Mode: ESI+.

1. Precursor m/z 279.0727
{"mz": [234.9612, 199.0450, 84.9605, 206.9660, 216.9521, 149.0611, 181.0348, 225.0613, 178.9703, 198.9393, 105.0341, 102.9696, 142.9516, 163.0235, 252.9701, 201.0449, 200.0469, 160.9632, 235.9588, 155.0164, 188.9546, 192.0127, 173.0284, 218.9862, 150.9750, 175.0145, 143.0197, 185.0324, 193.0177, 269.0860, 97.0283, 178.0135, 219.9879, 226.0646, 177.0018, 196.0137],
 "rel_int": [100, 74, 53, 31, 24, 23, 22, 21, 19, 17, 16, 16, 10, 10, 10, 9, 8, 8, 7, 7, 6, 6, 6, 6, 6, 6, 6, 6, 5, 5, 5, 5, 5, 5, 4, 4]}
Reads as metal adduct ion. (p = 0.58). Retention 13 s.

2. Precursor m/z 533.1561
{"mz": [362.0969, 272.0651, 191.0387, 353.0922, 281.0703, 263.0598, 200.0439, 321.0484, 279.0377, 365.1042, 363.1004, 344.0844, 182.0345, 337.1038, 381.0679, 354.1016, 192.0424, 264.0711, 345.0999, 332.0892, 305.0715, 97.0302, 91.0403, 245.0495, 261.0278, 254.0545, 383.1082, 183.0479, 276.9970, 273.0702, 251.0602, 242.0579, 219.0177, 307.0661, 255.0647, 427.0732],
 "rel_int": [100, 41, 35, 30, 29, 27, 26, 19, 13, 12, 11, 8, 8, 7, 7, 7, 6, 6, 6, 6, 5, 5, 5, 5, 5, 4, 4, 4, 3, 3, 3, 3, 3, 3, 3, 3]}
Losses from the precursor: C6H12O6 to 353.0922. By mass alone: 97.0302 C5H5O2+. Retention 20 s.

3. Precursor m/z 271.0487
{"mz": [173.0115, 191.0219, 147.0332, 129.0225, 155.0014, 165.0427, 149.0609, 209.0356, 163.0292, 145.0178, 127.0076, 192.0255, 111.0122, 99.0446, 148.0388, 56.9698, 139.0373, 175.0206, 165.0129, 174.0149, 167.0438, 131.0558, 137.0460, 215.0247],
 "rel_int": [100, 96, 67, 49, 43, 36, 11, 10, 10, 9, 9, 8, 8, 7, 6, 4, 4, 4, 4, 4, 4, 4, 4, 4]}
Reads as metal adduct ion. (p = 0.62). Retention 28 s.

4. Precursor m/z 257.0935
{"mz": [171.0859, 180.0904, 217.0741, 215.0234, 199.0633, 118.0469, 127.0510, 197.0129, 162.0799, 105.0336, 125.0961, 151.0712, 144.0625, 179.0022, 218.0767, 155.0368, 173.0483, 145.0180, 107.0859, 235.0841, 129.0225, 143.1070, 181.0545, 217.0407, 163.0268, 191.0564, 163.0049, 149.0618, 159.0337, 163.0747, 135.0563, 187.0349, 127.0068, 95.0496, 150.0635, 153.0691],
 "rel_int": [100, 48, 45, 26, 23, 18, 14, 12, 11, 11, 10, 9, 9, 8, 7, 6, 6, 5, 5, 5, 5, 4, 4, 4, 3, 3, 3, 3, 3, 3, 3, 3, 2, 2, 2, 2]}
Reads as metal adduct ion. (p = 0.50). Retention 59 s.

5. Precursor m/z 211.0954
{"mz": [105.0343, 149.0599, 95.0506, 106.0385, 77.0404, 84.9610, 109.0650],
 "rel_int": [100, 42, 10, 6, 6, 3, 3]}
[M+H]+ of C11H14O4, probably 2-(2-Hydroxyethoxy)ethyl benzoate, O=C(OCCOCCO)c1ccccc1. Class: Benzene and substituted derivatives. (p = 0.74). Retention 103 s.
Peak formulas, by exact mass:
  149.0599 C9H9O2+ (piece *CCOC(=O)c1ccccc1)
  105.0343 C7H5O+ benzoyl
  95.0506 C6H7O+ (C5H8O3 lost)
  77.0404 C6H5+ phenyl
Candidates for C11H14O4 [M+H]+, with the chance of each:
  0.74 2-(2-Hydroxyethoxy)ethyl benzoate, O=C(OCCOCCO)c1ccccc1
  0.26 other

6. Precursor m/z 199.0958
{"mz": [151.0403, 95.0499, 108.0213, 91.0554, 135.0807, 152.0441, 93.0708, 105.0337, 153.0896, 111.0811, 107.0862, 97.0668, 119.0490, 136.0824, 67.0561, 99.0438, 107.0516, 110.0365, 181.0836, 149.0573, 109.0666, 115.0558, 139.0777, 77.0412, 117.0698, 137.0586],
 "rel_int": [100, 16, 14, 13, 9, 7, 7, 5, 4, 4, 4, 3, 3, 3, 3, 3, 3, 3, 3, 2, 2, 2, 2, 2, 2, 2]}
Ion C10H15O4+, likely [M+H]+ of C10H14O4; structure open. (p = 0.89). Retention 135 s.
Peak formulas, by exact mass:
  153.0896 C9H13O2+ (CH2O2 lost)
  151.0403 C8H7O3+ (C2H8O lost)
  135.0807 C9H11O+ (CH2O2 + H2O lost)
  111.0811 C7H11O+ (C3H4O3 lost)
  107.0862 C8H11+ (C2H4O4 lost)
  105.0337 C7H5O+ (C3H10O3 lost)
  95.0499 C6H7O+ (C4H8O3 lost)
  93.0708 C7H9+ (C3H6O4 lost)
  91.0554 C7H7+ (C3H8O4 lost)

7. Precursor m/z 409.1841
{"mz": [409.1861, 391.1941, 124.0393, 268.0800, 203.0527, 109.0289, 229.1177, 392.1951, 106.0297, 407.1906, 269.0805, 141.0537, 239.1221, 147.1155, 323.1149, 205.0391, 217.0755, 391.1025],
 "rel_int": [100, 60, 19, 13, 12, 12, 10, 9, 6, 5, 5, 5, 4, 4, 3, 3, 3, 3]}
Tentative composition C19H30NaO8+. This scan alone may not settle the call. Retention 164 s.

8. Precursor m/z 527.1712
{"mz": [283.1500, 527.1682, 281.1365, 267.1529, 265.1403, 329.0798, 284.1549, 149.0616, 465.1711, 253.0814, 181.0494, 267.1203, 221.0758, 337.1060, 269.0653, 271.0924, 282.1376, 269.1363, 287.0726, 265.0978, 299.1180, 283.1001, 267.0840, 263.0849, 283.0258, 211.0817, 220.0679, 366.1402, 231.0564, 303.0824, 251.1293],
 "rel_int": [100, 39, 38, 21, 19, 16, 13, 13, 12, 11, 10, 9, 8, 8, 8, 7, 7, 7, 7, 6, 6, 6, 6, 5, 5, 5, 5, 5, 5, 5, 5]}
Ion C22H32NaO13+, likely [M+Na]+ of C22H32O13; structure open. (p = 0.88). Retention 168 s.
Peak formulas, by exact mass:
  527.1682 C22H32NaO13+ (precursor)
  465.1711 C21H30NaO10+ (CH2O3 lost)
  337.1060 C20H17O5+ (C2H15NaO8 lost)
  303.0824 C14H16NaO6+
  283.1001 C10H19O9+
  271.0924 C14H16NaO4+
  265.1403 C13H22NaO4+
  253.0814 C14H14NaO3+
  251.1293 C14H19O4+
  211.0817 C7H15O7+
  181.0494 C9H9O4+
  149.0616 C9H9O2+
Candidates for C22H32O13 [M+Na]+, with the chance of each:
  0.16 COc1cc(CC(O)CO)ccc1OC1OC(COC(=O)CC(C)(O)CC(=O)O)C(O)C(O)C1O (in silico)
  0.84 other

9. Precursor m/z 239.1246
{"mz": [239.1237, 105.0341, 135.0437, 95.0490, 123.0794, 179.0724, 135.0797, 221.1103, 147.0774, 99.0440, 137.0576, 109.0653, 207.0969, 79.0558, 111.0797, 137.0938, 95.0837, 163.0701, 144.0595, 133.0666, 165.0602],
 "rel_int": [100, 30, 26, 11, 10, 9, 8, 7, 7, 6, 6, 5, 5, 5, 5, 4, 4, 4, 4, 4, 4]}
Losses from the precursor: CH4O to 207.0969. By mass alone: 79.0558 C6H7+. Retention 175 s.

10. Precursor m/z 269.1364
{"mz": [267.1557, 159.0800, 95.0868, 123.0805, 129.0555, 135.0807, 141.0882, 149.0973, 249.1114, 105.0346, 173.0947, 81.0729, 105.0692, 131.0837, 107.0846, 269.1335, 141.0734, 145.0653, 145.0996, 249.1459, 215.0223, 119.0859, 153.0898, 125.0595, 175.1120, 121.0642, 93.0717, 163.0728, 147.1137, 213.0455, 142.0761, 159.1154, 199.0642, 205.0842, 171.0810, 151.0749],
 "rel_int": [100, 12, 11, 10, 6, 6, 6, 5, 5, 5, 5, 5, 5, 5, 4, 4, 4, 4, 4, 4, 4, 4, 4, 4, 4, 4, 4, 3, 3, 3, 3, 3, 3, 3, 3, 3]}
Tentative composition C14H21O5+. This scan alone may not settle the call. Some main peaks are unassigned, so the spectrum may be mixed. Retention 191 s.

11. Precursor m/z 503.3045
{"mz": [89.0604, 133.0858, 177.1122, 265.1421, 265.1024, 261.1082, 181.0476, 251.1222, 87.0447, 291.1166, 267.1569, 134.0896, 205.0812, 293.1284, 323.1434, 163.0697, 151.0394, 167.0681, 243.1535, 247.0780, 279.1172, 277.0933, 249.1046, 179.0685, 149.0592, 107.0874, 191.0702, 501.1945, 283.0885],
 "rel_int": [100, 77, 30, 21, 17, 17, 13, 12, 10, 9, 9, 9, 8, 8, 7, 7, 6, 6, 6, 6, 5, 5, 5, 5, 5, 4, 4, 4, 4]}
[M+H]+ of C22H46O12, probably undecaethylene glycol, OCCOCCOCCOCCOCCOCCOCCOCCOCCOCCOCCO. (p = 0.85). Retention 193 s.
Peak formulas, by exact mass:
  267.1569 C15H23O4+
  265.1421 C15H21O4+
  191.0702 C11H11O3+
  181.0476 C9H9O4+
  179.0685 C10H11O3+
  177.1122 C8H17O4+ (piece *CCOCCOCCOCCO)
  151.0394 C8H7O3+
  149.0592 C9H9O2+
  133.0858 C6H13O3+ (piece *CCOCCOCCO)
  107.0874 C8H11+
  89.0604 C4H9O2+ (piece *CCOCCO)
  87.0447 C4H7O2+
Candidates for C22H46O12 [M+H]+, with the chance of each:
  0.85 undecaethylene glycol, OCCOCCOCCOCCOCCOCCOCCOCCOCCOCCOCCO
  0.15 other

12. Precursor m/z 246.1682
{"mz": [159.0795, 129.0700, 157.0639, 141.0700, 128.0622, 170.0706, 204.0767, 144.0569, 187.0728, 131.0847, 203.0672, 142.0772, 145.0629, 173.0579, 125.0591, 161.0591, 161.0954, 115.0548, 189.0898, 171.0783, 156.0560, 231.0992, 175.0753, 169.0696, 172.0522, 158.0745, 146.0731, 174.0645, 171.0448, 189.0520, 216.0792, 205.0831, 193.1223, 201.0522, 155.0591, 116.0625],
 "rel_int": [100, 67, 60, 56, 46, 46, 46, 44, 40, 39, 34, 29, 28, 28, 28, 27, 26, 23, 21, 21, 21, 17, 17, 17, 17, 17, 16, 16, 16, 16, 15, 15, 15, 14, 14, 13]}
Ion C12H24NO4+, likely [M+NH4]+ of C12H20O4; structure open. Some main peaks are unassigned, so the spectrum may be mixed. Retention 195 s.

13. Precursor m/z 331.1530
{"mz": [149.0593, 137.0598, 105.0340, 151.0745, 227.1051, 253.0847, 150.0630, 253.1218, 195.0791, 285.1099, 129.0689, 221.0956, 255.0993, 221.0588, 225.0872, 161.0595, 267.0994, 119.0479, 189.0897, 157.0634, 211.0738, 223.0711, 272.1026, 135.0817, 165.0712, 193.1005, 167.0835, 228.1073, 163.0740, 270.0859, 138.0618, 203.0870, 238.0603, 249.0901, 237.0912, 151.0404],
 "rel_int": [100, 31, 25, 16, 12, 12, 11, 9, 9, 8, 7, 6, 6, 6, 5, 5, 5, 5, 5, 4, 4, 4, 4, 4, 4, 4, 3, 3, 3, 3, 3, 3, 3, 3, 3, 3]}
Likely calcium adduct ion: CaC14H29NO3S+. (p = 0.51). Retention 197 s.

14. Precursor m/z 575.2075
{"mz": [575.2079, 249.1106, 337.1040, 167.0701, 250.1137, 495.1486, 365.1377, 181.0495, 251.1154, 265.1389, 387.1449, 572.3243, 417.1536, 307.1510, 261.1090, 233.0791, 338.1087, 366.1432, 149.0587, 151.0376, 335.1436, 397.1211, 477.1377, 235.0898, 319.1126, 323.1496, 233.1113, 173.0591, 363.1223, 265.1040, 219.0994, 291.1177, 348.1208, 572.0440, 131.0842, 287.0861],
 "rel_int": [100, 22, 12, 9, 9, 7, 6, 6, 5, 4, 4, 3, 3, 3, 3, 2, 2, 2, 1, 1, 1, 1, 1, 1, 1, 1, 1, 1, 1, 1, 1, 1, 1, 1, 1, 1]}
Likely Lyoniside, COc1cc(C2c3c(cc(OC)c(O)c3OC)CC(CO)C2COC2OCC(O)C(O)C2O)cc(OC)c1O or a close isomer (C27H36O12, [M+Na]+). (p = 0.85). Retention 197 s.
Peak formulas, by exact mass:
  575.2079 C27H36NaO12+ (precursor)
  397.1211 C20H22NaO7+ (C7H14O5 lost)
  337.1040 C18H18NaO5+
  335.1436 C16H24NaO6+
  319.1126 C15H20NaO6+
  265.1389 C13H22NaO4+
  261.1090 C13H18NaO4+
  181.0495 C9H9O4+
  167.0701 C9H11O3+
Candidates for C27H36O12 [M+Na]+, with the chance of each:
  0.41 Lyoniside, COc1cc(C2c3c(cc(OC)c(O)c3OC)CC(CO)C2COC2OCC(O)C(O)C2O)cc(OC)c1O
  0.59 other

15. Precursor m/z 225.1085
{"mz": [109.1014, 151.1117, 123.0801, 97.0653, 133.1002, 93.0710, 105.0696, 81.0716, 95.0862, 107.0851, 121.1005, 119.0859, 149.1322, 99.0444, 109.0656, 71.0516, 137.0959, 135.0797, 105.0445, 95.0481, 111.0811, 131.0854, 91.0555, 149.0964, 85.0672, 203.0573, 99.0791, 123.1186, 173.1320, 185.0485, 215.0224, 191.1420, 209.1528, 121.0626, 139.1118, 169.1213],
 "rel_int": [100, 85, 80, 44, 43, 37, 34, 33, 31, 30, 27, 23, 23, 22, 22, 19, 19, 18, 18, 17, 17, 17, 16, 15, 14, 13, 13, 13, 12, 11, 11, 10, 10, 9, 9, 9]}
Tentative composition C10H18NaO4+. The call may need more than this one scan. (p = 0.56). Retention 200 s.
Peak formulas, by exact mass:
  151.1117 C10H15O+ (H3NaO3 lost)
  149.0964 C10H13O+ (H5NaO3 lost)
  139.1118 C9H15O+ (CH3NaO3 lost)
  137.0959 C9H13O+ (CH5NaO3 lost)
  131.0854 C10H11+ (H7NaO4 lost)
  123.1186 C9H15+ (CH3NaO4 lost)
  123.0801 C8H11O+ (C2H7NaO3 lost)
  121.0626 C6H10NaO+ (C4H8O3 lost)
  119.0859 C9H11+ (CH7NaO4 lost)
  111.0811 C7H11O+ (C3H7NaO3 lost)
  109.1014 C8H13+ (C2H5NaO4 lost)
  109.0656 C7H9O+ (C3H9NaO3 lost)
  107.0851 C8H11+ (C2H7NaO4 lost)
  105.0696 C8H9+ (C2H9NaO4 lost)
  99.0791 C6H11O+ (C4H7NaO3 lost)
  99.0444 C5H7O2+ (C5H11NaO2 lost)
  97.0653 C6H9O+ (C4H9NaO3 lost)
  95.0862 C7H11+ (C3H7NaO4 lost)
  93.0710 C7H9+ (C3H9NaO4 lost)
  91.0555 C7H7+ (C3H11NaO4 lost)
  81.0716 C6H9+ (C4H9NaO4 lost)

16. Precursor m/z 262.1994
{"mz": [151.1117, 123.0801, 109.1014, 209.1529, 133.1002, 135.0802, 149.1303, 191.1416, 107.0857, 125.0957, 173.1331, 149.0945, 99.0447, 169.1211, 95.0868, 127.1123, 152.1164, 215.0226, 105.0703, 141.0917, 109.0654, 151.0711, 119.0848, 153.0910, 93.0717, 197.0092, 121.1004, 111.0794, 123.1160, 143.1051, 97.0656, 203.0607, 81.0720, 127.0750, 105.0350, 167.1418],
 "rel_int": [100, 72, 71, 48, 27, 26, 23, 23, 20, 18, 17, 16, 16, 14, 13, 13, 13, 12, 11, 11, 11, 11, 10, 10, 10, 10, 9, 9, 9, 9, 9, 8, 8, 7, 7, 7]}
Ion C13H28NO4+, likely [M+NH4]+ of C13H24O4; structure open. (p = 0.86). Retention 201 s.
Peak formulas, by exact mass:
  209.1529 C13H21O2+ (2 H2O + NH3 lost)
  191.1416 C13H19O+ (H9NO3 lost)
  173.1331 C13H17+ (H11NO4 lost)
  169.1211 C10H17O2+ (C3H11NO2 lost)
  167.1418 C11H19O+ (C2H9NO3 lost)
  151.1117 C10H15O+ (C3H13NO3 lost)
  149.0945 C10H13O+ (C3H15NO3 lost)
  143.1051 C8H15O2+ (C5H13NO2 lost)
  141.0917 C8H13O2+ (C5H15NO2 lost)
  135.0802 C9H11O+ (C4H17NO3 lost)
  133.1002 C10H13+ (C3H15NO4 lost)
  127.1123 C8H15O+ (C5H13NO3 lost)
  127.0750 C7H11O2+ (C6H17NO2 lost)
  125.0957 C8H13O+ (C5H15NO3 lost)
  123.1160 C9H15+ (C4H13NO4 lost)
  123.0801 C8H11O+ (C5H17NO3 lost)
  121.1004 C9H13+ (C4H15NO4 lost)
  119.0848 C9H11+ (C4H17NO4 lost)
  111.0794 C7H11O+ (C6H17NO3 lost)
  109.1014 C8H13+ (C5H15NO4 lost)
  109.0654 C7H9O+ (C6H19NO3 lost)
  107.0857 C8H11+ (C5H17NO4 lost)
  105.0703 C8H9+ (C5H19NO4 lost)
  105.0350 C7H5O+ (C6H23NO3 lost)
  99.0447 C5H7O2+ (C8H21NO2 lost)
  97.0656 C6H9O+ (C7H19NO3 lost)
  95.0868 C7H11+ (C6H17NO4 lost)
  93.0717 C7H9+ (C6H19NO4 lost)

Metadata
Species: Homo sapiens
Acquired on: maXis
Preparation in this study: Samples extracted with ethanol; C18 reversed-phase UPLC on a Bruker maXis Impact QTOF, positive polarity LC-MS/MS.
Clinical group: healthy late preterm infant
Method: C18 RP-UPLC maXis Impact positive mode
Material: oral cavity swab
Accession: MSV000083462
